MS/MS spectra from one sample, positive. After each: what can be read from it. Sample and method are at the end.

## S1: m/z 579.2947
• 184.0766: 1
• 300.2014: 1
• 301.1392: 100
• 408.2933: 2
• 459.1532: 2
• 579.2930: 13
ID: Best ion formula, uncertain: C32H44NaO8+. RT 202 s.

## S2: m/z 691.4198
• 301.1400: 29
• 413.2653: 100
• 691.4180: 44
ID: Fragments: 413.2653 C24H38NaO4+, 301.1400 C16H22NaO4+. Best ion formula, uncertain: C40H60NaO8+. RT 203 s.

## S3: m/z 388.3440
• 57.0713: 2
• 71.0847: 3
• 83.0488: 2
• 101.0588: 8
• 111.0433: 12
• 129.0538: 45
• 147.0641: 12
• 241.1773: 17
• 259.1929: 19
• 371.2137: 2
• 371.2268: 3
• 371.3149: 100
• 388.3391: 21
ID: Main product ions: 371.3149 C22H43O4+, 129.0538 C6H9O3+, 111.0433 C6H7O2+, 101.0588 C5H9O2+. Likely Di(2-ethylhexyl) adipate, CCCCC(CC)COC(=O)CCCCC(=O)OCC(CC)CCCC (C22H42O4, [M+NH4]+). Class: Fatty Acyls. RT 220 s.
Candidates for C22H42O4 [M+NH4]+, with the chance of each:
Di(2-ethylhexyl) adipate, CCCCC(CC)COC(=O)CCCCC(=O)OCC(CC)CCCC, p=85%
Dioctyl adipate, CCCCCCCCOC(=O)CCCCC(=O)OCCCCCCCC, p=7%
none of these, p=8%

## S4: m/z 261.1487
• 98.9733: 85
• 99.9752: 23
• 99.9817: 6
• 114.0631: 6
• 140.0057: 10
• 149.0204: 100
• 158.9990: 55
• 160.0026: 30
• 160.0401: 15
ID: Best ion formula, uncertain: C16H21O3+. This scan alone may not settle the call. Much of the strong signal is not assigned to this ion. RT 242 s.

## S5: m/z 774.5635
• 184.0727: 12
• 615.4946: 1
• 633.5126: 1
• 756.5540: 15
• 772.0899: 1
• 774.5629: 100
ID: Probably PC 34:2;O, C42H80NO9P, as [M+H]+. RT 257 s.

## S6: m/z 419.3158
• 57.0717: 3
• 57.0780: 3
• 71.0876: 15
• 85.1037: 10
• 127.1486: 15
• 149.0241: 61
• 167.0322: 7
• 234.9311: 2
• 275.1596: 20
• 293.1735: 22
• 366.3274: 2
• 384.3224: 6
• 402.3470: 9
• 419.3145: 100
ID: C26H43O4+; most likely C26H42O4 as [M+H]+. No structure assigned. Class: Benzene and substituted derivatives. This scan alone may not settle the call. RT 264 s.
Candidates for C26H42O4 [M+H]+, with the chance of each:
Diisononyl phthalate, CC(C)CCCCCCOC(=O)c1ccccc1C(=O)OCCCCCCC(C)C, p=30%
Bis(3,5,5-trimethylhexyl) phthalate, CC(CCOC(=O)c1ccccc1C(=O)OCCC(C)CC(C)(C)C)CC(C)(C)C, p=9%
none of these, p=61%

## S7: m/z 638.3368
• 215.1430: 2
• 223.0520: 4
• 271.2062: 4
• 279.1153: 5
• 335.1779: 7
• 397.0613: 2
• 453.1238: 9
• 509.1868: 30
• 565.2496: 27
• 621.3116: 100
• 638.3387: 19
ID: Fragments: 621.3116 C33H51O7P2+, 565.2496 C29H43O7P2+, 509.1868 C25H35O7P2+, 453.1238 C21H27O7P2+, 271.2062 C19H27O+, 223.0520 C11H12O3P+. Best ion formula, uncertain: C33H54NO7P2+. RT 289 s.
Candidates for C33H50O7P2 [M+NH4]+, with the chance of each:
CC(C)(C)c1ccc(OP2OCC3(CO2)COP(=O)(Oc2ccc(C(C)(C)C)cc2C(C)(C)C)OC3)c(C(C)(C)C)c1, p=39%
none of these, p=61%

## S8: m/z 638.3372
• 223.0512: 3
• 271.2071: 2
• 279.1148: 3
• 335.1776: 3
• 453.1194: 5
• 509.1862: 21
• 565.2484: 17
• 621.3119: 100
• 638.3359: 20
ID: Peaks explained: 621.3119 C33H51O7P2+, 509.1862 C25H35O7P2+. Best ion formula, uncertain: C33H54NO7P2+. RT 299 s.
Candidates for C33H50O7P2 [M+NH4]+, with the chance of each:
CC(C)(C)c1ccc(OP2OCC3(CO2)COP(=O)(Oc2ccc(C(C)(C)C)cc2C(C)(C)C)OC3)c(C(C)(C)C)c1, p=39%
none of these, p=61%

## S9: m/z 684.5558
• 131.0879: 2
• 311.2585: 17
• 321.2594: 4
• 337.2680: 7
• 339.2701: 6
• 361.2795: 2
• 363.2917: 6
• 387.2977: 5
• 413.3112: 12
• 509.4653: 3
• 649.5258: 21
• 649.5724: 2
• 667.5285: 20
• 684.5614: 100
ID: Peaks explained: 667.5285 C43H71O5+, 363.2917 C23H39O3+, 339.2701 C24H35O+, 321.2594 C24H33+, 311.2585 C19H35O3+. Ion formula C43H74NO5+; adduct and structure open. Class: Glycerolipids. RT 444 s.

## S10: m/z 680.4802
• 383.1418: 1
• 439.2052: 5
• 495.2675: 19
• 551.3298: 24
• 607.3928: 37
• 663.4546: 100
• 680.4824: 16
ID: Assigned ions: 663.4546 C42H64O4P+, 607.3928 C38H56O4P+, 551.3298 C34H48O4P+. Likely Tris(2,4-di-tert-butylphenyl)phosphate, CC(C)(C)c1ccc(OP(=O)(Oc2ccc(C(C)(C)C)cc2C(C)(C)C)Oc2ccc(C(C)(C)C)cc2C(C)(C)C)c(C(C)(C)C)c1 (C42H63O4P, [M+NH4]+). Class: Organic phosphoric acids and derivatives. RT 465 s.
Candidates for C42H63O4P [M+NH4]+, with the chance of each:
Tris(2,4-di-tert-butylphenyl)phosphate, CC(C)(C)c1ccc(OP(=O)(Oc2ccc(C(C)(C)C)cc2C(C)(C)C)Oc2ccc(C(C)(C)C)cc2C(C)(C)C)c(C(C)(C)C)c1, p=73%
tris(3,5-ditert-butylphenyl) phosphate, CC(C)(C)c1cc(OP(=O)(Oc2cc(C(C)(C)C)cc(C(C)(C)C)c2)Oc2cc(C(C)(C)C)cc(C(C)(C)C)c2)cc(C(C)(C)C)c1, p=4%
none of these, p=23%

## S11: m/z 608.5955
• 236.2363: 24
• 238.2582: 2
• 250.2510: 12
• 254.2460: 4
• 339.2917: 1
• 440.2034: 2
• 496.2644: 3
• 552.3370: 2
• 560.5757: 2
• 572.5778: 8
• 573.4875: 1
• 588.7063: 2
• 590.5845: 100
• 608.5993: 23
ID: Assigned ions: 590.5845 C39H76NO2+, 572.5778 C39H74NO+, 236.2363 C16H30N+. Tentatively the lipid Cer 39:1;O2 (C39H77NO3, [M+H]+). RT 497 s.

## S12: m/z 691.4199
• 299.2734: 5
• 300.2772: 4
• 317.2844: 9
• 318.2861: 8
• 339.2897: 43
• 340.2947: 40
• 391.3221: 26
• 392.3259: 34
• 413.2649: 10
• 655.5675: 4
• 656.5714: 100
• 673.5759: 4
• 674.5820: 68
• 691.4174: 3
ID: Best ion formula, uncertain: C40H60NaO8+. This scan alone may not settle the call. RT 500 s.

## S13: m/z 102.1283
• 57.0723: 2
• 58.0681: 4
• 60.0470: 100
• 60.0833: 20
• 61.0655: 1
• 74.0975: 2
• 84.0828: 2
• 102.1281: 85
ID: Best ion formula, uncertain: C6H16N+. RT 502 s.

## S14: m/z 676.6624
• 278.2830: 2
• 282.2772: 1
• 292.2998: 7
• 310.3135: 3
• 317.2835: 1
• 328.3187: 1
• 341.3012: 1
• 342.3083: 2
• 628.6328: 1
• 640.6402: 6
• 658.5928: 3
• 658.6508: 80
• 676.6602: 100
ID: Fragment formulas: 658.6508 C44H84NO2+, 292.2998 C20H38N+. Tentatively the lipid Cer 44:2;O2 (C44H85NO3, [M+H]+). RT 526 s.

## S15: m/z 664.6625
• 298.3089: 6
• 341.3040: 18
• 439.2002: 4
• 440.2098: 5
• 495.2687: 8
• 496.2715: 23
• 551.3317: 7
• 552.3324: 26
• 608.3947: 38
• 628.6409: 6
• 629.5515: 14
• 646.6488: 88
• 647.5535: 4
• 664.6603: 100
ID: Tentatively the lipid Cer 43:1;O2 (C43H85NO3, [M+H]+). RT 527 s.

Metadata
Method: positive mode QTOF
Run type: pooled QC
Dataset: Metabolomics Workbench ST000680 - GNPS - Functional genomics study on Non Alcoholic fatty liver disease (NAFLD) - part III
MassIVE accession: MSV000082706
